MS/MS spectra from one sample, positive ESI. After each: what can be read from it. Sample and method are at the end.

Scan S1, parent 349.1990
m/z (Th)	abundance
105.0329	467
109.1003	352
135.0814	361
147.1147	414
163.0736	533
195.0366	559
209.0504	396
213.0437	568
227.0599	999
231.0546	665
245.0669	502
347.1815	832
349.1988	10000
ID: Composition C18H30NaO5+; not identified further. Another ion of the same compound would help confirm this. tR 4.6 min.

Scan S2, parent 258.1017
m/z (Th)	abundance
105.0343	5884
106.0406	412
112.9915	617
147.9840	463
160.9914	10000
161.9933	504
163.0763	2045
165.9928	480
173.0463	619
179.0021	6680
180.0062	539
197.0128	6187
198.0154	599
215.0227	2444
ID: Reads as metal adduct ion. Confidence 0.55. tR 4.6 min.

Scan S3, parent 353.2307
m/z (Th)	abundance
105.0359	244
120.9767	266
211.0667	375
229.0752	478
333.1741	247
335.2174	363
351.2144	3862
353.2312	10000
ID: Best ion formula, uncertain: C18H34NaO5+. A better scan would help confirm this. tR 4.7 min.

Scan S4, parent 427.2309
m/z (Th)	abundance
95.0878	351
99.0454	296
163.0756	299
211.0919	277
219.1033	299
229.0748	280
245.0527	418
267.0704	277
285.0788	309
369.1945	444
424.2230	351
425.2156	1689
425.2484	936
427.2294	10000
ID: Composition C20H36NaO8+; not identified further. A better scan would help confirm this. tR 4.7 min.

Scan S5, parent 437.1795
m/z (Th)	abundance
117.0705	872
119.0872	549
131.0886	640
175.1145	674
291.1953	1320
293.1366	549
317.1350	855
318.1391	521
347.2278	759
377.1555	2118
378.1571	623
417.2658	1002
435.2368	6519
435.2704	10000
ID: Best ion formula, uncertain: C20H30NaO9+. A better scan would help confirm this. Much of the strong signal is not assigned to this ion. tR 4.7 min.

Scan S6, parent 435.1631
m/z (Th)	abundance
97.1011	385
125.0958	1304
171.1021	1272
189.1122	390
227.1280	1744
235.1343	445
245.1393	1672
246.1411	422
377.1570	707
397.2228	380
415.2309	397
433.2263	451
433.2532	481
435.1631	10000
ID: Best ion formula, uncertain: C20H28NaO9+. A better scan would help confirm this. Confidence 0.75. tR 4.8 min.
Peak formulas, by exact mass: 435.1631 C20H28NaO9+ (precursor) | 235.1343 C14H19O3+ | 189.1122 C9H17O4+ | 171.1021 C9H15O3+ | 97.1011 C7H13+

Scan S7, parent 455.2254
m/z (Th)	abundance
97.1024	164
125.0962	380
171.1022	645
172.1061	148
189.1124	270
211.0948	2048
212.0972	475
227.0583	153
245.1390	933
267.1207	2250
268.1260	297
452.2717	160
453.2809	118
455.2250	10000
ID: Best ion formula, uncertain: C21H36NaO9+. tR 4.8 min.
Peak formulas, by exact mass: 455.2250 C21H36NaO9+ (precursor) | 189.1124 C9H17O4+ | 171.1022 C9H15O3+ | 125.0962 C8H13O+ | 97.1024 C7H13+

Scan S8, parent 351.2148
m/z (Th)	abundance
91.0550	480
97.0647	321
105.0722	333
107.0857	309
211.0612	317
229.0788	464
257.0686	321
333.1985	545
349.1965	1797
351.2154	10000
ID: Best ion formula, uncertain: C18H32NaO5+. A better scan would help confirm this. tR 4.9 min.

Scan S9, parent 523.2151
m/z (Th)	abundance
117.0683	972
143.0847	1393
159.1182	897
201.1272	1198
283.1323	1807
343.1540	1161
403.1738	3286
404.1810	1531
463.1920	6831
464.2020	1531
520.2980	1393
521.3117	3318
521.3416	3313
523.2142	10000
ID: Likely formula C24H36O11 ([M+Na]+, ion C24H36NaO11+). Confidence 0.73. tR 5.0 min.
Peak formulas, by exact mass: 523.2142 C24H36NaO11+ (precursor) | 463.1920 C22H32NaO9+ loss of C2H4O2 | 343.1540 C18H24NaO5+ loss of C6H12O6 | 159.1182 C12H15+

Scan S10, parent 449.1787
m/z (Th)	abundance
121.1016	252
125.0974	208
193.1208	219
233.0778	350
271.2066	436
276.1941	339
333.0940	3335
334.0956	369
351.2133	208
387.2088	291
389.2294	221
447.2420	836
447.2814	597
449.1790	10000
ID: Best ion formula, uncertain: C21H30NaO9+. A better scan would help confirm this. Confidence 0.72. tR 5.0 min.
Peak formulas, by exact mass: 449.1790 C21H30NaO9+ (precursor) | 333.0940 C15H18NaO7+ loss of C6H12O2 | 233.0778 C11H14NaO4+ | 125.0974 C8H13O+ | 121.1016 C9H13+

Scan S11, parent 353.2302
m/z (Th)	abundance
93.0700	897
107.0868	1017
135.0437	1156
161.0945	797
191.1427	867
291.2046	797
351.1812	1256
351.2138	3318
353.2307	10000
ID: Best ion formula, uncertain: C18H34NaO5+. A better scan would help confirm this. tR 5.1 min.

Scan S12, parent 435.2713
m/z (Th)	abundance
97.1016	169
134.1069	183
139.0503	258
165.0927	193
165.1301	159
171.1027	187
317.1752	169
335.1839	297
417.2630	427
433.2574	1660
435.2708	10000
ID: Losses from the precursor: H2O to 417.2630. Ranked ion formulas (unconfirmed): C20H39N2O8+ (93% of fragment height); C23H40NaO6+ (93% of fragment height). If right, neutral C20H38N2O8, [M+H]+. If C20H39N2O8+: fragments: 417.2630 C20H37N2O7+, 317.1752 C19H25O4+, 171.1027 C9H15O3+, 165.0927 C10H13O2+, 139.0503 C6H7N2O2+, 97.1016 C7H13+. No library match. tR 5.2 min.

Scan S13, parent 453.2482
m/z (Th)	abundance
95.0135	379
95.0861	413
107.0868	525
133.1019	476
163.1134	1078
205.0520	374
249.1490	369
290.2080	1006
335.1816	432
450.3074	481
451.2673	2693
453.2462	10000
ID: Best ion formula, uncertain: C23H34N4NaO4+. Another ion of the same compound would help confirm this. Confidence 0.70. tR 5.3 min.
Peak formulas, by exact mass: 453.2462 C23H34N4NaO4+ (precursor) | 163.1134 C11H15O+ | 133.1019 C10H13+ | 107.0868 C8H11+ | 95.0861 C7H11+ | 95.0135 C5H3O2+

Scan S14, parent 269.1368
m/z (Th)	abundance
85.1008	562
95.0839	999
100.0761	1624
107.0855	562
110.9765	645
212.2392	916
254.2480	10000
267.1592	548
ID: Best ion formula, uncertain: C14H21O5+. A better scan would help confirm this. Much of the strong signal is not assigned to this ion. tR 5.3 min.

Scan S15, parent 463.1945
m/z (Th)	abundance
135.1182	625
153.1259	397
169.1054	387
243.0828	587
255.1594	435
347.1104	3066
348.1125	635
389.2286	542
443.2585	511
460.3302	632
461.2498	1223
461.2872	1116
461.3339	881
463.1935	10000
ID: Composition C22H32NaO9+; not identified further. A better scan would help confirm this. tR 5.3 min.

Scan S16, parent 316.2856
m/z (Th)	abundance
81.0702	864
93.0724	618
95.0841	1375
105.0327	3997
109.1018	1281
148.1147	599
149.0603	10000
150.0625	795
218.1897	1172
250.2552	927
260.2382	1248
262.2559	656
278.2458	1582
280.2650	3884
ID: Likely formula C18H37NO3 ([M+H]+, ion C18H38NO3+). tR 5.4 min.

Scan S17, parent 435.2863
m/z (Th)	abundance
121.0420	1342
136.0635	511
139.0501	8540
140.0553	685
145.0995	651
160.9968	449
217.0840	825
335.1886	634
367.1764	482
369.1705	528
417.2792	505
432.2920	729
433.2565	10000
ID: Best ion formula, uncertain: C24H39N2O5+. tR 5.4 min.

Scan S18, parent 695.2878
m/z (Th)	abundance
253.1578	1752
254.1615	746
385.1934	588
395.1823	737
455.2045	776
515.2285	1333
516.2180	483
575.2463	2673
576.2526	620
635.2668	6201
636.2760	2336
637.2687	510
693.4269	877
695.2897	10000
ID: Losses from the precursor: C2H4O2 to 635.2668, C6H12O6 to 515.2285. No confident formula. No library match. tR 5.4 min.

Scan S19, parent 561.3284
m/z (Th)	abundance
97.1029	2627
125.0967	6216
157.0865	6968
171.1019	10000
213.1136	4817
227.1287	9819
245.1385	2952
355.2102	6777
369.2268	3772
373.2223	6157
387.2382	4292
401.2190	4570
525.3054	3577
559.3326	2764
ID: Best ion formula, uncertain: C28H49O11+. tR 5.5 min.
Peak formulas, by exact mass: 525.3054 C28H45O9+ loss of 2 H2O | 401.2190 C20H33O8+ loss of C8H16O3 | 387.2382 C20H35O7+ loss of C8H14O4 | 373.2223 C19H33O7+ loss of C9H16O4 | 369.2268 C20H33O6+ loss of C8H16O5 | 355.2102 C19H31O6+ | 245.1385 C12H21O5+ | 227.1287 C12H19O4+ | 213.1136 C11H17O4+ | 171.1019 C9H15O3+ | 157.0865 C8H13O3+ | 125.0967 C8H13O+ | 97.1029 C7H13+

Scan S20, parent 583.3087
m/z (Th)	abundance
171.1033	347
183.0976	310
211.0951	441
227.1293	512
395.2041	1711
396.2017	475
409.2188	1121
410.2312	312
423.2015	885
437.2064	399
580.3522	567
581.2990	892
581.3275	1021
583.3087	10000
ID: Best ion formula, uncertain: C28H48NaO11+. tR 5.5 min.
Peak formulas, by exact mass: 583.3087 C28H48NaO11+ (precursor) | 437.2064 C19H33O11+ loss of C9H15Na | 423.2015 C20H32NaO8+ loss of C8H16O3 | 227.1293 C12H19O4+ | 183.0976 C8H16NaO3+ | 171.1033 C9H15O3+

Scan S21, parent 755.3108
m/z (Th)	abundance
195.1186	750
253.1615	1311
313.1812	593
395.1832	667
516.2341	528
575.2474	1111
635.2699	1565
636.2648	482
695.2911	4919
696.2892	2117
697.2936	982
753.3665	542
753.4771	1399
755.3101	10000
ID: Losses from the precursor: C2H4O2 to 695.2911, C6H12O6 to 575.2474. No confident formula. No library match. tR 5.5 min.

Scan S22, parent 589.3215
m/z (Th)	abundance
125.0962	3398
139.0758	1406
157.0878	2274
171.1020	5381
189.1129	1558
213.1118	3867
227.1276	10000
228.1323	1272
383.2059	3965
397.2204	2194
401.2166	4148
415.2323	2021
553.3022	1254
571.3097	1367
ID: Best ion formula, uncertain: C29H49O12+. tR 5.6 min.
Peak formulas, by exact mass: 571.3097 C29H47O11+ loss of H2O | 553.3022 C29H45O10+ loss of 2 H2O | 415.2323 C21H35O8+ loss of C8H14O4 | 401.2166 C20H33O8+ loss of C9H16O4 | 397.2204 C21H33O7+ loss of C8H16O5 | 383.2059 C20H31O7+ | 227.1276 C12H19O4+ | 213.1118 C11H17O4+ | 189.1129 C9H17O4+ | 171.1020 C9H15O3+ | 157.0878 C8H13O3+ | 139.0758 C8H11O2+ | 125.0962 C8H13O+

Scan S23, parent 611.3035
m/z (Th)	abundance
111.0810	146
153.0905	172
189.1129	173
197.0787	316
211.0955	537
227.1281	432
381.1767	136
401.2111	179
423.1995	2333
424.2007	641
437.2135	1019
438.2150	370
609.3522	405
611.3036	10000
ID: Best ion formula, uncertain: C29H48NaO12+. tR 5.6 min.
Peak formulas, by exact mass: 611.3036 C29H48NaO12+ (precursor) | 401.2111 C18H34NaO8+ | 197.0787 C8H14NaO4+ | 189.1129 C9H17O4+ | 111.0810 C7H11O+

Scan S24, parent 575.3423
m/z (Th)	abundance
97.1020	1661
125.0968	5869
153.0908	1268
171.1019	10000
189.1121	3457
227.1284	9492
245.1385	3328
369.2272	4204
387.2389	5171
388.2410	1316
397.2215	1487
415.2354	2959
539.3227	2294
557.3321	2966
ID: Best ion formula, uncertain: C29H51O11+. tR 5.7 min.
Peak formulas, by exact mass: 557.3321 C29H49O10+ loss of H2O | 539.3227 C29H47O9+ loss of 2 H2O | 415.2354 C21H35O8+ loss of C8H16O3 | 397.2215 C21H33O7+ loss of C8H18O4 | 387.2389 C20H35O7+ loss of C9H16O4 | 369.2272 C20H33O6+ | 245.1385 C12H21O5+ | 227.1284 C12H19O4+ | 189.1121 C9H17O4+ | 171.1019 C9H15O3+ | 153.0908 C9H13O2+ | 125.0968 C8H13O+ | 97.1020 C7H13+

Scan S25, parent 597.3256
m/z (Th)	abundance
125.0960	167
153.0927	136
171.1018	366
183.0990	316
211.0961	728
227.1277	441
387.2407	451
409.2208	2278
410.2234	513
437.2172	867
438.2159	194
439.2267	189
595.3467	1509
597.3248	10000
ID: Best ion formula, uncertain: C29H50NaO11+. tR 5.7 min.
Peak formulas, by exact mass: 597.3248 C29H50NaO11+ (precursor) | 439.2267 C21H36NaO8+ loss of C8H14O3 | 437.2172 C21H34NaO8+ loss of C8H16O3 | 387.2407 C20H35O7+ | 183.0990 C8H16NaO3+ | 171.1018 C9H15O3+ | 153.0927 C9H13O2+ | 125.0960 C8H13O+

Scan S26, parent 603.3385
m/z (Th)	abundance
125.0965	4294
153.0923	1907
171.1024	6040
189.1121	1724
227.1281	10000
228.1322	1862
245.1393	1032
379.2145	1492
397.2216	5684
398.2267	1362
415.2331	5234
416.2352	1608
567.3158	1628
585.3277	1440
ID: Best ion formula, uncertain: C30H51O12+. tR 5.8 min.
Peak formulas, by exact mass: 585.3277 C30H49O11+ loss of H2O | 567.3158 C30H47O10+ loss of 2 H2O | 415.2331 C21H35O8+ loss of C9H16O4 | 397.2216 C21H33O7+ | 379.2145 C21H31O6+ | 245.1393 C12H21O5+ | 227.1281 C12H19O4+ | 189.1121 C9H17O4+ | 171.1024 C9H15O3+ | 153.0923 C9H13O2+ | 125.0965 C8H13O+

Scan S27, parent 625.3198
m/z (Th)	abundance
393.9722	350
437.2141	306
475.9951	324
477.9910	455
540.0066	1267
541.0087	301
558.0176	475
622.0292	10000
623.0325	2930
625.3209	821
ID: Best ion formula, uncertain: C30H50NaO12+. Another ion of the same compound would help confirm this. Much of the strong signal is not assigned to this ion. tR 5.8 min.

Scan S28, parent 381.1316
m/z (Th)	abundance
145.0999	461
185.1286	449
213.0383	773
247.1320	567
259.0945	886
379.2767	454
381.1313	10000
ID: Best ion formula, uncertain: C20H22NaO6+. Confidence 0.64. tR 5.8 min.

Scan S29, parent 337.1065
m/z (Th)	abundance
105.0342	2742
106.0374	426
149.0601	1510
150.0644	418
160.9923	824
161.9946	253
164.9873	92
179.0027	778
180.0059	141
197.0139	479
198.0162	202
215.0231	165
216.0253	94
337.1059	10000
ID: Likely Diethylene glycol dibenzoate, O=C(OCCOCCOC(=O)c1ccccc1)c1ccccc1 (C18H18O5, [M+Na]+). Class: Benzene and substituted derivatives. Confidence 0.86. tR 6.0 min.
Peak formulas, by exact mass: 337.1059 C18H18NaO5+ (precursor) | 149.0601 C9H9O2+ loss of C9H9NaO3 | 105.0342 C7H5O+ benzoyl
Ranked candidates for C18H18O5 [M+Na]+: Diethylene glycol dibenzoate, O=C(OCCOCCOC(=O)c1ccccc1)c1ccccc1, p=0.86 | other, p=0.14

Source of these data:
Sample origin: Homo sapiens
Acquired on: maXis
Preparation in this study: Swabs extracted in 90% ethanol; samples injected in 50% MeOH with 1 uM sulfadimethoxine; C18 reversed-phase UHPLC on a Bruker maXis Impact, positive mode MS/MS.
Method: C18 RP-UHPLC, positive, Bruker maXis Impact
Treatment: before probiotic supplement
Clinical group: pregnant
Material: rectal swab
Title: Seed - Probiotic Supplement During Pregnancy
